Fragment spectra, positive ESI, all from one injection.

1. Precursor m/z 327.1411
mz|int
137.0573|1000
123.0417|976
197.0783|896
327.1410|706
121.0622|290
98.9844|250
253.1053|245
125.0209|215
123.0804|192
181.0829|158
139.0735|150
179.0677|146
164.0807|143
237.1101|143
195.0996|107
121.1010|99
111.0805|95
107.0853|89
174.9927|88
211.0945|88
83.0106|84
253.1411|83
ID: C14H24NaO7+; most likely C14H24O7 as [M+Na]+. No structure assigned. Elutes at 330 s.
Annotated peaks: 327.1410 = C14H24NaO7+ precursor; 253.1411 = C12H22NaO4+ loss of C2H2O3; 253.1053 = C11H18NaO5+ loss of C3H6O2; 211.0945 = C9H16NaO4+ loss of C5H8O3; 197.0783 = C8H14NaO4+ loss of C6H10O3; 139.0735 = C6H12NaO2+ loss of C8H12O5; 125.0209 = C4H6NaO3+; 121.1010 = C9H13+; 111.0805 = C7H11O+; 107.0853 = C8H11+; 83.0106 = C2H4NaO2+

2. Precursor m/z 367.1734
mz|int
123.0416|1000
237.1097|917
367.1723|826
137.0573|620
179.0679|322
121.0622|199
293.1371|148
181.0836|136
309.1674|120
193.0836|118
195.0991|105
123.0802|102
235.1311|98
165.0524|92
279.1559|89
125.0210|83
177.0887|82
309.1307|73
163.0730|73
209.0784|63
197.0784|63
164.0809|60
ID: C17H28NaO7+; most likely C17H28O7 as [M+Na]+. No structure assigned. Elutes at 329 s.
Annotated peaks: 367.1723 = C17H28NaO7+ precursor; 309.1674 = C15H26NaO5+ loss of C2H2O2; 309.1307 = C14H22NaO6+ loss of C3H6O; 293.1371 = C14H22NaO5+ loss of C3H6O2; 279.1559 = C14H24NaO4+ loss of C3H4O3; 235.1311 = C12H20NaO3+ loss of C5H8O4; 197.0784 = C8H14NaO4+ loss of C9H14O3; 177.0887 = C9H14NaO2+ loss of C8H14O5; 165.0524 = C7H10NaO3+; 163.0730 = C8H12NaO2+; 125.0210 = C4H6NaO3+

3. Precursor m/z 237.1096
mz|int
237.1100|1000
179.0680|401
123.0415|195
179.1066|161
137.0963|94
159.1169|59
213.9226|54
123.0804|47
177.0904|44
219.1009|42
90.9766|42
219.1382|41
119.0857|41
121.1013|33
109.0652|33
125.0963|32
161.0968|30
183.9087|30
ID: C11H18NaO4+; most likely C11H18O4 as [M+Na]+. No structure assigned. Elutes at 272 s.
Annotated peaks: 179.1066 = C11H15O2+ loss of H3NaO2; 177.0904 = C11H13O2+ loss of H5NaO2; 161.0968 = C11H13O+ loss of H5NaO3; 137.0963 = C9H13O+ loss of C2H5NaO3; 125.0963 = C8H13O+ loss of C3H5NaO3; 121.1013 = C9H13+ loss of C2H5NaO4; 119.0857 = C9H11+ loss of C2H7NaO4; 109.0652 = C7H9O+ loss of C4H9NaO3

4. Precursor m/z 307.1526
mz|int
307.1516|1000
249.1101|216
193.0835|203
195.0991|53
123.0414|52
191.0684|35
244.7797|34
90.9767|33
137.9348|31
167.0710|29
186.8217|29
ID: Best ion formula, uncertain: C15H24NaO5+. Elutes at 304 s.
Annotated peaks: 307.1516 = C15H24NaO5+ precursor; 249.1101 = C12H18NaO4+ loss of C3H6O; 191.0684 = C9H12NaO3+ loss of C6H12O2; 167.0710 = C9H11O3+ loss of C6H13NaO2

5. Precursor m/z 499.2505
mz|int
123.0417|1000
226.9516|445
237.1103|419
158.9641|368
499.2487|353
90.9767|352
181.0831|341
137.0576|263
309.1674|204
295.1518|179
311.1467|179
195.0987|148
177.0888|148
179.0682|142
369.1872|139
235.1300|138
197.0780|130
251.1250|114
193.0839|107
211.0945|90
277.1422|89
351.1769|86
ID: Best ion formula, uncertain: C23H40NaO10+. Elutes at 330 s.
Annotated peaks: 499.2487 = C23H40NaO10+ precursor; 369.1872 = C17H30NaO7+ loss of C6H10O3; 351.1769 = C17H28NaO6+ loss of C6H12O4; 311.1467 = C14H24NaO6+ loss of C9H16O4; 309.1674 = C15H26NaO5+ loss of C8H14O5; 295.1518 = C14H24NaO5+; 277.1422 = C14H22NaO4+; 251.1250 = C12H20NaO4+; 235.1300 = C12H20NaO3+; 211.0945 = C9H16NaO4+; 197.0780 = C8H14NaO4+; 177.0888 = C9H14NaO2+

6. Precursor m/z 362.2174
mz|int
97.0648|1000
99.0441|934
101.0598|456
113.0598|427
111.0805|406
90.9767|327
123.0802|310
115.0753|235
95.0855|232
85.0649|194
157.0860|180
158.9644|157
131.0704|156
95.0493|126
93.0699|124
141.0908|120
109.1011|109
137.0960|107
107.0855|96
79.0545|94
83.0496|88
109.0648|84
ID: C17H32NO7+; most likely C17H28O7 as [M+NH4]+. No structure assigned. Elutes at 331 s.
Annotated peaks: 157.0860 = C8H13O3+; 141.0908 = C8H13O2+; 137.0960 = C9H13O+; 131.0704 = C6H11O3+; 115.0753 = C6H11O2+; 113.0598 = C6H9O2+; 111.0805 = C7H11O+; 109.1011 = C8H13+; 109.0648 = C7H9O+; 107.0855 = C8H11+; 101.0598 = C5H9O2+; 99.0441 = C5H7O2+; 97.0648 = C6H9O+; 95.0855 = C7H11+; 95.0493 = C6H7O+; 93.0699 = C7H9+; 85.0649 = C5H9O+; 83.0496 = C5H7O+; 79.0545 = C6H7+

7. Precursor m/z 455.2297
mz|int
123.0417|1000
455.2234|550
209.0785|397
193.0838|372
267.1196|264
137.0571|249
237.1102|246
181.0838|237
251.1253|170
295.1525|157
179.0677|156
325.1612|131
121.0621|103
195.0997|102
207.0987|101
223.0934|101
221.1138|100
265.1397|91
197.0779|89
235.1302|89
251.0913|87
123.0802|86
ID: No confident formula. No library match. Elutes at 325 s.

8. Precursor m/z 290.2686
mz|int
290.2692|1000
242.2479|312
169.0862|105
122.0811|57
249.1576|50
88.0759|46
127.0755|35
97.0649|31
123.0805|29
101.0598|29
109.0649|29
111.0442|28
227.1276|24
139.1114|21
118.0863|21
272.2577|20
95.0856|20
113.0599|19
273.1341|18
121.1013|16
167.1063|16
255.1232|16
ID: By mass alone: 122.0811 C4H12NO3+, 118.0863 C5H12NO2+, 88.0759 C4H10NO+. No confident formula. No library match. Elutes at 319 s.

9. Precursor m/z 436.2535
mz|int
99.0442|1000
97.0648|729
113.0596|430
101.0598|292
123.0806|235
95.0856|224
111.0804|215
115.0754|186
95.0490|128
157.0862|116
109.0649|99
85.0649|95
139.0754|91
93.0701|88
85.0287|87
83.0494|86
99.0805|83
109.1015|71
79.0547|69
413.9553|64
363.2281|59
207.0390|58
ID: C20H38NO9+; most likely C20H34O9 as [M+NH4]+. No structure assigned. Elutes at 330 s.
Annotated peaks: 157.0862 = C8H13O3+; 139.0754 = C8H11O2+; 115.0754 = C6H11O2+; 113.0596 = C6H9O2+; 111.0804 = C7H11O+; 109.1015 = C8H13+; 109.0649 = C7H9O+; 101.0598 = C5H9O2+; 99.0805 = C6H11O+; 99.0442 = C5H7O2+; 97.0648 = C6H9O+; 95.0856 = C7H11+; 95.0490 = C6H7O+; 93.0701 = C7H9+; 85.0649 = C5H9O+; 85.0287 = C4H5O2+; 83.0494 = C5H7O+; 79.0547 = C6H7+

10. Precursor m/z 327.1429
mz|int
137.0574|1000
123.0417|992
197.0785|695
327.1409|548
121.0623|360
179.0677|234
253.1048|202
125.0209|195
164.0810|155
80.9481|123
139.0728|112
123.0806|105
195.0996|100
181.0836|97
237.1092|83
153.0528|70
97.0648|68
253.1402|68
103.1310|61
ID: C14H24NaO7+; most likely C14H24O7 as [M+Na]+. No structure assigned. Elutes at 286 s.
Annotated peaks: 327.1409 = C14H24NaO7+ precursor; 253.1402 = C12H22NaO4+ loss of C2H2O3; 253.1048 = C11H18NaO5+ loss of C3H6O2; 197.0785 = C8H14NaO4+ loss of C6H10O3; 153.0528 = C6H10NaO3+ loss of C8H14O4; 139.0728 = C6H12NaO2+ loss of C8H12O5; 125.0209 = C4H6NaO3+; 97.0648 = C6H9O+

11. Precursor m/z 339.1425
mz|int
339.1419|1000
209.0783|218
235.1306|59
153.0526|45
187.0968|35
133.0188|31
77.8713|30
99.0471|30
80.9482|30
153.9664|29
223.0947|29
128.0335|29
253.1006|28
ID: C15H24NaO7+; most likely C15H24O7 as [M+Na]+. No structure assigned. Elutes at 221 s.
Annotated peaks: 339.1419 = C15H24NaO7+ precursor; 235.1306 = C12H20NaO3+ loss of C3H4O4; 223.0947 = C10H16NaO4+ loss of C5H8O3; 187.0968 = C9H15O4+ loss of C6H9NaO3; 153.0526 = C6H10NaO3+ loss of C9H14O4

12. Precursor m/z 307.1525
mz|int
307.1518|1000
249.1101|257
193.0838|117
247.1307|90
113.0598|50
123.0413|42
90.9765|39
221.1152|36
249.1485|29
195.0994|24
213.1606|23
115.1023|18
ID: Best ion formula, uncertain: C15H24NaO5+. Elutes at 324 s.
Annotated peaks: 307.1518 = C15H24NaO5+ precursor; 249.1485 = C15H21O3+ loss of H3NaO2; 249.1101 = C12H18NaO4+ loss of C3H6O; 247.1307 = C13H20NaO3+ loss of C2H4O2; 221.1152 = C11H18NaO3+ loss of C4H6O2; 113.0598 = C6H9O2+ loss of C9H15NaO3

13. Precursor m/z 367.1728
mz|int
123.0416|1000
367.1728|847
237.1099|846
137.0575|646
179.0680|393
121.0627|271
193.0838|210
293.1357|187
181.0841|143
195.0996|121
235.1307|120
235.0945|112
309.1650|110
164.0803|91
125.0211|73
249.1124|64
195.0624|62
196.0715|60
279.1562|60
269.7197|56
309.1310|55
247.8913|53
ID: C17H28NaO7+; most likely C17H28O7 as [M+Na]+. No structure assigned. Elutes at 296 s.
Annotated peaks: 367.1728 = C17H28NaO7+ precursor; 309.1310 = C14H22NaO6+ loss of C3H6O; 293.1357 = C14H22NaO5+ loss of C3H6O2; 279.1562 = C14H24NaO4+ loss of C3H4O3; 249.1124 = C14H17O4+ loss of C3H11NaO3; 235.1307 = C12H20NaO3+ loss of C5H8O4; 235.0945 = C11H16NaO4+ loss of C6H12O3; 195.0624 = C8H12NaO4+ loss of C9H16O3; 125.0211 = C4H6NaO3+

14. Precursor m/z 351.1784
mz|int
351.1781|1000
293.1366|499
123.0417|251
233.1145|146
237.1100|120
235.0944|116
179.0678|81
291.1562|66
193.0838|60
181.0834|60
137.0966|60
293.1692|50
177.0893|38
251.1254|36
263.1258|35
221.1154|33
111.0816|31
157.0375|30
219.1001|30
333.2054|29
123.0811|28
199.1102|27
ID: C17H28NaO6+; most likely C17H28O6 as [M+Na]+. No structure assigned. Elutes at 299 s.
Annotated peaks: 351.1781 = C17H28NaO6+ precursor; 293.1366 = C14H22NaO5+ loss of C3H6O; 291.1562 = C15H24NaO4+ loss of C2H4O2; 263.1258 = C13H20NaO4+ loss of C4H8O2; 251.1254 = C12H20NaO4+ loss of C5H8O2; 235.0944 = C11H16NaO4+ loss of C6H12O2; 233.1145 = C12H18NaO3+ loss of C5H10O3; 221.1154 = C11H18NaO3+ loss of C6H10O3; 219.1001 = C11H16NaO3+ loss of C6H12O3; 199.1102 = C12H16NaO+ loss of C5H12O5; 177.0893 = C9H14NaO2+ loss of C8H14O4; 137.0966 = C9H13O+

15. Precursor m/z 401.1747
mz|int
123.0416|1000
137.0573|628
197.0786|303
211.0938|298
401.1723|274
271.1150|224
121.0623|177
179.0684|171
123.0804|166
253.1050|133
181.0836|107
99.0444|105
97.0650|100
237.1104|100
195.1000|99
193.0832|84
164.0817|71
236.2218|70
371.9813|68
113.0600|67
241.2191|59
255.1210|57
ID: By mass alone: 113.0600 C6H9O2+, 99.0444 C5H7O2+, 97.0650 C6H9O+. No confident formula. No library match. Elutes at 326 s.

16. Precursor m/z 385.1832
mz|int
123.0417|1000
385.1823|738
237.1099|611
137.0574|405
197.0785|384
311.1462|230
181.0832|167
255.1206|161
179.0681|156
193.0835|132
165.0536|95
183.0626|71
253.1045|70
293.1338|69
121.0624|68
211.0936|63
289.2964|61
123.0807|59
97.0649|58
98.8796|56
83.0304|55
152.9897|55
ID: Best ion formula, uncertain: C17H30NaO8+. Elutes at 279 s.
Annotated peaks: 385.1823 = C17H30NaO8+ precursor; 311.1462 = C14H24NaO6+ loss of C3H6O2; 255.1206 = C11H20NaO5+ loss of C6H10O3; 253.1045 = C11H18NaO5+ loss of C6H12O3; 211.0936 = C9H16NaO4+ loss of C8H14O4; 197.0785 = C8H14NaO4+ loss of C9H16O4; 183.0626 = C7H12NaO4+; 97.0649 = C6H9O+

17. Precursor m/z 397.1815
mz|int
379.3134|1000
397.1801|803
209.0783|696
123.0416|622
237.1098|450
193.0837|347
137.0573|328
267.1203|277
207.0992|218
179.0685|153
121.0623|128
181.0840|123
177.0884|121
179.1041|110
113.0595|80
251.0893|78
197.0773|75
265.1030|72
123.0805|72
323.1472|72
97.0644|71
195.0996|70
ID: By mass alone: 113.0595 C6H9O2+. No confident formula. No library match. Elutes at 335 s.

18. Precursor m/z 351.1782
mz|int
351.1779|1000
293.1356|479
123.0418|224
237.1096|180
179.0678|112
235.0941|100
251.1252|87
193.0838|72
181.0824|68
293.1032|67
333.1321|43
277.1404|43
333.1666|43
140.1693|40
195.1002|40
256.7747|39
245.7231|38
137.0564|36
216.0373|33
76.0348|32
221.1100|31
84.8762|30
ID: C17H28NaO6+; most likely C17H28O6 as [M+Na]+. No structure assigned. Elutes at 268 s.
Annotated peaks: 351.1779 = C17H28NaO6+ precursor; 333.1666 = C17H26NaO5+ loss of H2O; 293.1356 = C14H22NaO5+ loss of C3H6O; 277.1404 = C14H22NaO4+ loss of C3H6O2; 251.1252 = C12H20NaO4+ loss of C5H8O2; 235.0941 = C11H16NaO4+ loss of C6H12O2

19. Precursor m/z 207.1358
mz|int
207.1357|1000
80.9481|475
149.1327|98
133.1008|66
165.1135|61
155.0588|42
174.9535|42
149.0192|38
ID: By mass alone: 165.1135 C8H13N4+, 133.1008 C10H13+. No confident formula. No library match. Elutes at 298 s.

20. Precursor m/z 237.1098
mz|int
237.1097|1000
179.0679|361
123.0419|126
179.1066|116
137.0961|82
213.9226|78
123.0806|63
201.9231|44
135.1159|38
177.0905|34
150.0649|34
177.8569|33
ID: C11H18NaO4+; most likely C11H18O4 as [M+Na]+. No structure assigned. Elutes at 251 s.
Annotated peaks: 179.1066 = C11H15O2+ loss of H3NaO2; 177.0905 = C11H13O2+ loss of H5NaO2; 137.0961 = C9H13O+ loss of C2H5NaO3

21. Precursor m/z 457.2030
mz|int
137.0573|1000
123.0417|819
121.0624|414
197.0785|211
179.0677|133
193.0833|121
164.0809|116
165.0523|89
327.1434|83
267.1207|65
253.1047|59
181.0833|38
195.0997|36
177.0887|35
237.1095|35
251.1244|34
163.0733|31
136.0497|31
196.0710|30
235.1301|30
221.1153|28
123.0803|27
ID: C20H34NaO10+; most likely C20H34O10 as [M+Na]+. No structure assigned. Elutes at 335 s.
Annotated peaks: 327.1434 = C16H23O7+ loss of C4H11NaO3; 267.1207 = C12H20NaO5+ loss of C8H14O5; 253.1047 = C11H18NaO5+; 197.0785 = C8H14NaO4+; 165.0523 = C7H10NaO3+

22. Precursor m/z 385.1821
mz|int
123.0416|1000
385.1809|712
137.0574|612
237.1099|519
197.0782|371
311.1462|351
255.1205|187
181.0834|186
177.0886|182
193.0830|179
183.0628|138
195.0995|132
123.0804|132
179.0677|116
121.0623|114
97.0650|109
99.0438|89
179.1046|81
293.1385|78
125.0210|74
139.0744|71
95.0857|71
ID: By mass alone: 99.0438 C5H7O2+, 97.0650 C6H9O+, 95.0857 C7H11+. Formula candidates: C17H30NaO8+ 0.12. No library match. Elutes at 331 s.

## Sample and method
Acquired on: Q Exactive
Run type: blank
Project: Coral Organelles
